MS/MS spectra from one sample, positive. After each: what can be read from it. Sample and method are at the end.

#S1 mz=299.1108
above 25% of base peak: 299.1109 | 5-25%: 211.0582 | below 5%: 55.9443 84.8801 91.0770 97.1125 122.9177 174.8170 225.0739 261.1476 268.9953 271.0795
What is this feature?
Likely Triethyl citrate, CCOC(=O)CC(O)(CC(=O)OCC)C(=O)OCC (C12H20O7, [M+Na]+). Likely class: Carboxylic acids and derivatives. This scan alone may not settle the call. (p = 0.78). It comes off at 0.8 min.
Annotated peaks: 299.1109 = C12H20NaO7+ precursor | 271.0795 = C10H16NaO7+ (C2H4 lost) | 225.0739 = C9H14NaO5+ (C3H6O2 lost) | 211.0582 = C8H12NaO5+ (C4H8O2 lost)
Chance of each structure for C12H20O7 [M+Na]+: Triethyl citrate, CCOC(=O)CC(O)(CC(=O)OCC)C(=O)OCC, p=0.78 | something else, p=0.22

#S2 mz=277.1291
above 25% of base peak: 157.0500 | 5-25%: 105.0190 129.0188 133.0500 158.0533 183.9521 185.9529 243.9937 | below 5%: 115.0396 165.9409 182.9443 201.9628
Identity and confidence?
Likely Triethyl citrate, CCOC(=O)CC(O)(CC(=O)OCC)C(=O)OCC or a close isomer (C12H20O7, [M+H]+). (p = 0.74). It comes off at 1.5 min.
Annotated peaks: 115.0396 = C5H7O3+ (C7H14O4 lost) | 105.0190 = C3H5O4+ (C9H16O3 lost)
Chance of each structure for C12H20O7 [M+H]+: Triethyl citrate, CCOC(=O)CC(O)(CC(=O)OCC)C(=O)OCC, p=0.37 | something else, p=0.63

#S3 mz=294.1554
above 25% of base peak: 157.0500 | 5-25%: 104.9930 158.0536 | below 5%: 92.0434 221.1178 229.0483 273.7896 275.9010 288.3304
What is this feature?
Likely Triethyl citrate, CCOC(=O)CC(O)(CC(=O)OCC)C(=O)OCC (C12H20O7, [M+NH4]+). Likely class: Carboxylic acids and derivatives. (p = 0.86). It comes off at 1.1 min.
Chance of each structure for C12H20O7 [M+NH4]+: Triethyl citrate, CCOC(=O)CC(O)(CC(=O)OCC)C(=O)OCC, p=0.86 | something else, p=0.14

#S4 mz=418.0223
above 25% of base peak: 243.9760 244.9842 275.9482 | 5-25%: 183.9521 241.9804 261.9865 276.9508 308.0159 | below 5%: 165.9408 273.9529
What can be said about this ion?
Likely inorganic or metal-containing ion. (p = 0.80). It comes off at 1.5 min.

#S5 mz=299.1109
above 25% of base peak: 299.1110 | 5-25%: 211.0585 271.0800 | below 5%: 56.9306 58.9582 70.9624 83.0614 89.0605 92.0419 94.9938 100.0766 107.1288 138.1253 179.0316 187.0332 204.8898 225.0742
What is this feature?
Likely Triethyl citrate, CCOC(=O)CC(O)(CC(=O)OCC)C(=O)OCC or a close isomer (C12H20O7, [M+Na]+). Likely class: Carboxylic acids and derivatives. (p = 0.90). It comes off at 1.5 min.
Annotated peaks: 299.1110 = C12H20NaO7+ precursor | 271.0800 = C10H16NaO7+ (C2H4 lost) | 225.0742 = C9H14NaO5+ (C3H6O2 lost) | 211.0585 = C8H12NaO5+ (C4H8O2 lost) | 179.0316 = C7H8NaO4+ (C5H12O3 lost) | 89.0605 = C4H9O2+
Chance of each structure for C12H20O7 [M+Na]+: Triethyl citrate, CCOC(=O)CC(O)(CC(=O)OCC)C(=O)OCC, p=0.46 | something else, p=0.54

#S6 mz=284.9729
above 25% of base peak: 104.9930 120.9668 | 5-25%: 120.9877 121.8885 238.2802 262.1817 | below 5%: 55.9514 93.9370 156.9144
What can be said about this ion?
Likely inorganic or metal-containing ion. (p = 0.80). It comes off at 1.3 min.

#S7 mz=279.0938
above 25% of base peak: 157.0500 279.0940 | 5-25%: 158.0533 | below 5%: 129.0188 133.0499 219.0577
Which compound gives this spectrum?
Ion formula probably C18H16OP+. It comes off at 1.0 min.

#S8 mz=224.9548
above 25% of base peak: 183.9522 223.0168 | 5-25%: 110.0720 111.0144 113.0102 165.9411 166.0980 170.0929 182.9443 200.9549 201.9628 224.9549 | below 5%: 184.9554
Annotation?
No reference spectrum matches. Formula: undetermined. It comes off at 1.5 min.

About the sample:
Species: Homo sapiens
Instrument: Q Exactive
Sample metadata: treatment: Butyrate; time: 1 h; material: cultured cells
Project: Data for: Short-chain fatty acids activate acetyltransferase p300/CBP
